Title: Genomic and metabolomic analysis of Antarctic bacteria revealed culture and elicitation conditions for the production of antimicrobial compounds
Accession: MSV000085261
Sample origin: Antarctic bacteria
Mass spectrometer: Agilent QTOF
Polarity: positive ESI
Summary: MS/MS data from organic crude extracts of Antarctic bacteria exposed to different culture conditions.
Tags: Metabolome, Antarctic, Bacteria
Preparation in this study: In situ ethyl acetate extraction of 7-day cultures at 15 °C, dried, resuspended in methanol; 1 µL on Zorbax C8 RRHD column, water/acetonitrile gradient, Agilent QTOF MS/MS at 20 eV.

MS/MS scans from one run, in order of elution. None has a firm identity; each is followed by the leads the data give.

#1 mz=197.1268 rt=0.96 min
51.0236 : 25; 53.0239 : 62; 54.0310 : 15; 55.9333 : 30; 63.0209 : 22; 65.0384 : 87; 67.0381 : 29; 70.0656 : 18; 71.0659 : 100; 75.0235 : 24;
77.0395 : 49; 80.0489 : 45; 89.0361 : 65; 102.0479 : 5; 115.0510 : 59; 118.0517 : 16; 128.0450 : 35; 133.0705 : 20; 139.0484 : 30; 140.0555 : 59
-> Tentative composition C10H17N2O2+. This scan alone may not settle the call. Much of the strong signal is not assigned to this ion.

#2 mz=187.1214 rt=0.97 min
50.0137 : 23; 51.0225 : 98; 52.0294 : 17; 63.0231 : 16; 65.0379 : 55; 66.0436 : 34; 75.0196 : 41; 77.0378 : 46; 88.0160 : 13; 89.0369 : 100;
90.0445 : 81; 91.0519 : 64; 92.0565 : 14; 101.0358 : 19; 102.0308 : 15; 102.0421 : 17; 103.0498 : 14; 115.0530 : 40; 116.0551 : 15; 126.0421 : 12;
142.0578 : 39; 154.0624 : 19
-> Tentative composition C12H15N2+. This scan alone may not settle the call. (p = 0.72).
Peaks: 51.0225 C4H3+; 63.0231 C5H3+; 65.0379 C5H5+; 77.0378 C6H5+; 89.0369 C7H5+ (loss of C5H10N2); 115.0530 C9H7+ (loss of C3H8N2)

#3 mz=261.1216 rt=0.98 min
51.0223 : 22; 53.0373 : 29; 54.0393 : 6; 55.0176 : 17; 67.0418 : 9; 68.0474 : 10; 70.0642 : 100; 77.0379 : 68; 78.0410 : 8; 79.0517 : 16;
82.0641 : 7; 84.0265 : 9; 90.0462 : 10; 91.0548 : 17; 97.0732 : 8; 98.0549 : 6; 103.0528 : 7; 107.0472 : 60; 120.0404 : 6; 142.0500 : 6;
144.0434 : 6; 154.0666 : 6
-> [M+H]+ of C14H16N2O3; probably cyclo(tyrosyl-prolyl), O=C1NC(Cc2ccc(O)cc2)C(=O)N2CCCC12 or a near isomer. Class: Carboxylic acids and derivatives. (p = 0.89).
Candidates for C14H16N2O3 [M+H]+, with the chance of each: cyclo(tyrosyl-prolyl), O=C1NC(Cc2ccc(O)cc2)C(=O)N2CCCC12: 89%; not listed: 11%
Peaks: 51.0223 C4H3+; 53.0373 C4H5+; 55.0176 C3H3O+; 70.0642 C4H8N+; 77.0379 C6H5+; 82.0641 C5H8N+; 91.0548 C7H7+; 103.0528 C8H7+; 107.0472 C7H7O+; 142.0500 C6H8NO3+; 144.0434 C9H6NO+

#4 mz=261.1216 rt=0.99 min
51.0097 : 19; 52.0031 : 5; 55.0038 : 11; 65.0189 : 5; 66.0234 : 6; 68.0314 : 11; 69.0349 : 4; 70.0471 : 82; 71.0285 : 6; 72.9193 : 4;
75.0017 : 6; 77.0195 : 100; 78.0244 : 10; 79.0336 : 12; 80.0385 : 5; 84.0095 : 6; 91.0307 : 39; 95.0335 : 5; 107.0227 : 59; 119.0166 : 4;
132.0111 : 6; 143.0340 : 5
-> Ion formula C14H17N2O3+; adduct and structure open. This scan alone may not settle the call. Much of the strong signal is not assigned to this ion.

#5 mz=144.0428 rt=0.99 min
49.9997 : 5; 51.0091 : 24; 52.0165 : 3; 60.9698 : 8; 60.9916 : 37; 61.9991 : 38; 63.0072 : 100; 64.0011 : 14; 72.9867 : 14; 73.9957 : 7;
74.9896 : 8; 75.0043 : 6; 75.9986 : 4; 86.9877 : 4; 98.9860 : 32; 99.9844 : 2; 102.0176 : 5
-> Losses from the precursor: C2H7N to 98.9860. No formula scored well. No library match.

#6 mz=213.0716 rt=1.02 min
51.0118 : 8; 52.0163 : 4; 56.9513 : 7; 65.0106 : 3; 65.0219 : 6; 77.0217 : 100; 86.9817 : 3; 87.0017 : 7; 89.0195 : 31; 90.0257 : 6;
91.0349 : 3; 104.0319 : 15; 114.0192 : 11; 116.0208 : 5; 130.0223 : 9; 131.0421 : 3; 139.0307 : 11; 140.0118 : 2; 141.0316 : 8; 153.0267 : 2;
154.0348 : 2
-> By mass alone: 77.0217 C2H5O3+. No formula scored well. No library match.

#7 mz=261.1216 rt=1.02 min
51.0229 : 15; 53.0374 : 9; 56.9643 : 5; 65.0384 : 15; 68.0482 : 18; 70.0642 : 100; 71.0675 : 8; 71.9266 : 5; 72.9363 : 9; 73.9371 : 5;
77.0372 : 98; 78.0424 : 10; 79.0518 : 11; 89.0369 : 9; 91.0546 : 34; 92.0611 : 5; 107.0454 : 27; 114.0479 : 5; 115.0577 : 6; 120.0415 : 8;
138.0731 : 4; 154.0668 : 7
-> [M+H]+ of C14H16N2O3; probably cyclo(tyrosyl-prolyl), O=C1NC(Cc2ccc(O)cc2)C(=O)N2CCCC12 or a near isomer. Class: Carboxylic acids and derivatives. (p = 0.90).
Candidates for C14H16N2O3 [M+H]+, with the chance of each: cyclo(tyrosyl-prolyl), O=C1NC(Cc2ccc(O)cc2)C(=O)N2CCCC12: 90%; not listed: 10%
Peaks: 51.0229 C4H3+; 53.0374 C4H5+; 65.0384 C5H5+; 68.0482 C4H6N+; 70.0642 C4H8N+; 77.0372 C6H5+; 89.0369 C7H5+; 91.0546 C7H7+; 107.0454 C2H7N2O3+

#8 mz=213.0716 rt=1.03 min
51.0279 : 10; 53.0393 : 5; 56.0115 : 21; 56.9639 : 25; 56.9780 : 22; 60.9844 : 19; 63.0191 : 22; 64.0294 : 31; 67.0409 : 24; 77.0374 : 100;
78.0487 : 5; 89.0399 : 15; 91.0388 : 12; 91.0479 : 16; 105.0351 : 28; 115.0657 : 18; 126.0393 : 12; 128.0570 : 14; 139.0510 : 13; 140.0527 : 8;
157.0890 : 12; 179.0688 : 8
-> By mass alone: 91.0388 C3H7O3+, 56.0115 C2H2NO+, 53.0393 C4H5+. No formula scored well. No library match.

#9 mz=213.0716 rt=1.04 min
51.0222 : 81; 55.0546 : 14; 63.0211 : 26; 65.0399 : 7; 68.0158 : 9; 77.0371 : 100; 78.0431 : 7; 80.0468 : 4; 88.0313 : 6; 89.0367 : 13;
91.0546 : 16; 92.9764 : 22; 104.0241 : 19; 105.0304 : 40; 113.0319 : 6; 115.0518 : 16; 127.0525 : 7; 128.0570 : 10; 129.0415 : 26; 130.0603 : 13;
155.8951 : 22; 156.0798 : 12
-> By mass alone: 91.0546 C7H7+, 65.0399 C5H5+, 55.0546 C4H7+. Commonly read as 91.0546 (benzyl or tropylium), though other structures fit. No formula scored well. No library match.

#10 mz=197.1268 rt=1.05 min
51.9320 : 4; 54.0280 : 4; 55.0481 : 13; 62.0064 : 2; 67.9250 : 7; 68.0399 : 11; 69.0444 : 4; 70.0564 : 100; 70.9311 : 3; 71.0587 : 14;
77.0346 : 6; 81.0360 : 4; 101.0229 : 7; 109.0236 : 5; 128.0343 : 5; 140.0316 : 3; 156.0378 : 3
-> Tentative composition C10H17N2O2+. This scan alone may not settle the call. Much of the strong signal is not assigned to this ion.

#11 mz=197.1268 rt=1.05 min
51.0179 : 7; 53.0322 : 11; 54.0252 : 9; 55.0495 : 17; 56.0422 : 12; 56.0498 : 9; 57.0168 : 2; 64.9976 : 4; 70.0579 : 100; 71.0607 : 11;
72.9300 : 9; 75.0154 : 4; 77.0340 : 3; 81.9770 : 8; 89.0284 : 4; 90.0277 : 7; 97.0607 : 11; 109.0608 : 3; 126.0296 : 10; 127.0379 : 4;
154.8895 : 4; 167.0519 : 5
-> Tentative composition C10H17N2O2+. This scan alone may not settle the call. Much of the strong signal is not assigned to this ion.

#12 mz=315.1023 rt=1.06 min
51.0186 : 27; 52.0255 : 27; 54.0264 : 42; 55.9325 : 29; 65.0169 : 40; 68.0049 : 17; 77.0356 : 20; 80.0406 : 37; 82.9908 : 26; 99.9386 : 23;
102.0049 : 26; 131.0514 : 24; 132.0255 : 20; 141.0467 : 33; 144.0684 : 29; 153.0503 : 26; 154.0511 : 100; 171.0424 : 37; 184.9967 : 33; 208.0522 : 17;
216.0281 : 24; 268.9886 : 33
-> Tentative composition C13H16N4NaO4+. This ion alone may not settle the call. Much of the strong signal is not assigned to this ion.

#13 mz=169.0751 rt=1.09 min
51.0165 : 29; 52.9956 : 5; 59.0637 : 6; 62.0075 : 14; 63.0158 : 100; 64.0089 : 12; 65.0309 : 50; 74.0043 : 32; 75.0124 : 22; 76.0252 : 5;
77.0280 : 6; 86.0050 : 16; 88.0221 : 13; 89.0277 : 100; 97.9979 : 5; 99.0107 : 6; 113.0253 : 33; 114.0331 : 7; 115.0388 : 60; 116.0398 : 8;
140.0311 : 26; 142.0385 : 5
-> Ion formula C11H9N2+; adduct and structure open. This scan alone may not settle the call. Much of the strong signal is not assigned to this ion.

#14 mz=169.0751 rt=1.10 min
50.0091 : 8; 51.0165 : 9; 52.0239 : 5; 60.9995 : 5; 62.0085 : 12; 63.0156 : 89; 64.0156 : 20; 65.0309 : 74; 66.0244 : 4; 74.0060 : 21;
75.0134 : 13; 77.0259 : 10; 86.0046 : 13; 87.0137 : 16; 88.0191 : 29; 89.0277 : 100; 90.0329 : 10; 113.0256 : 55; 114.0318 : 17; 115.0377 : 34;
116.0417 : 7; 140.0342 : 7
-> Ion formula C11H9N2+; adduct and structure open. This scan alone may not settle the call. Much of the strong signal is not assigned to this ion.

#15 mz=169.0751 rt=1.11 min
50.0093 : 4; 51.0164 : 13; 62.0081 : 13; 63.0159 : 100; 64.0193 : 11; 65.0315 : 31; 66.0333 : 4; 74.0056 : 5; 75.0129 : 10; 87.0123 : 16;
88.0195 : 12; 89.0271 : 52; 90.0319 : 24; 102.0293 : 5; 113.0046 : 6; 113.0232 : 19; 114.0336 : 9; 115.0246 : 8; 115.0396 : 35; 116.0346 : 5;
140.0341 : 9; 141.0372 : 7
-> Ion formula C11H9N2+; adduct and structure open. This scan alone may not settle the call. Much of the strong signal is not assigned to this ion.

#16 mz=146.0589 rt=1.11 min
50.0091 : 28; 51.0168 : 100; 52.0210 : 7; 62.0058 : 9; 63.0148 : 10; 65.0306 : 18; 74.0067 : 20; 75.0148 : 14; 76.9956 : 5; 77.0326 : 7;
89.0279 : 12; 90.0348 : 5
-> Ion formula C9H8NO+; adduct and structure open. Much of the strong signal is not assigned to this ion.

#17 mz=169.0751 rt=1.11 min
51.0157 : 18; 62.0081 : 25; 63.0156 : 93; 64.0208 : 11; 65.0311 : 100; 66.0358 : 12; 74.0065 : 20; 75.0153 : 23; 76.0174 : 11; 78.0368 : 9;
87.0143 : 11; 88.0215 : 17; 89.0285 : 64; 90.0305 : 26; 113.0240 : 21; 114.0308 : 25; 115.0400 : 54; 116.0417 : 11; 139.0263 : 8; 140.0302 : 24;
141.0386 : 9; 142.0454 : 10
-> Ion formula C11H9N2+; adduct and structure open. This scan alone may not settle the call. Much of the strong signal is not assigned to this ion.

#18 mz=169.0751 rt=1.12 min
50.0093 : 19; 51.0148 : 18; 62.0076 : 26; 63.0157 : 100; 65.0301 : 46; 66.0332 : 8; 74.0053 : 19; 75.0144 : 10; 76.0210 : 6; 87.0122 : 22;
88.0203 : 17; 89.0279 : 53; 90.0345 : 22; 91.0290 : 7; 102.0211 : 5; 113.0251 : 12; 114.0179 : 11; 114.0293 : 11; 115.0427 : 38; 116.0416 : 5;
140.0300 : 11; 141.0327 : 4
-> Ion formula C11H9N2+; adduct and structure open. This scan alone may not settle the call. Much of the strong signal is not assigned to this ion.

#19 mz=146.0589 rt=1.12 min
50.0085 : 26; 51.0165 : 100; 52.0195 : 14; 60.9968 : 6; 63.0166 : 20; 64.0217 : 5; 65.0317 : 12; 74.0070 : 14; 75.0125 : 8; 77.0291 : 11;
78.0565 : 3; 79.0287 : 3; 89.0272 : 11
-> Ion formula C9H8NO+; adduct and structure open. Much of the strong signal is not assigned to this ion.

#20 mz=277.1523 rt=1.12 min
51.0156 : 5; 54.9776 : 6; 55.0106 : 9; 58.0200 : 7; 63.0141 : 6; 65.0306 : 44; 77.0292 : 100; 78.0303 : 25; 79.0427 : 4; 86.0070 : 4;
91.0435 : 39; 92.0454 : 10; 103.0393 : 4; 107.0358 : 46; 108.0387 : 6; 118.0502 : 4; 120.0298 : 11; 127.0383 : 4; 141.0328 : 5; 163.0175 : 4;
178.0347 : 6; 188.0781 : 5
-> Ion formula C15H21N2O3+; adduct and structure open. This scan alone may not settle the call. Much of the strong signal is not assigned to this ion.

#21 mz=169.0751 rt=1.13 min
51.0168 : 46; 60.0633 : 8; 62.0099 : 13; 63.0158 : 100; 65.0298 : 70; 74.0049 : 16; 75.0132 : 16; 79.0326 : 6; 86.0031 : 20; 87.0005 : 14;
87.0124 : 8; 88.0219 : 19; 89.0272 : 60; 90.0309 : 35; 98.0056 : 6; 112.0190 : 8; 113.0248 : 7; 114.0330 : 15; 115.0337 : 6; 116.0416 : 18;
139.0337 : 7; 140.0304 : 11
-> Ion formula C11H9N2+; adduct and structure open. This scan alone may not settle the call. Much of the strong signal is not assigned to this ion.

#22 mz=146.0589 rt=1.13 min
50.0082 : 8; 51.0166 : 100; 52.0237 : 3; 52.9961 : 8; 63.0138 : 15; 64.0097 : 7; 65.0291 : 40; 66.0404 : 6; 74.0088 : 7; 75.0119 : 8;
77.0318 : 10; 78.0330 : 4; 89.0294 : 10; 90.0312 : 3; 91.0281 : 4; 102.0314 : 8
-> Ion formula C9H8NO+; adduct and structure open. Much of the strong signal is not assigned to this ion.
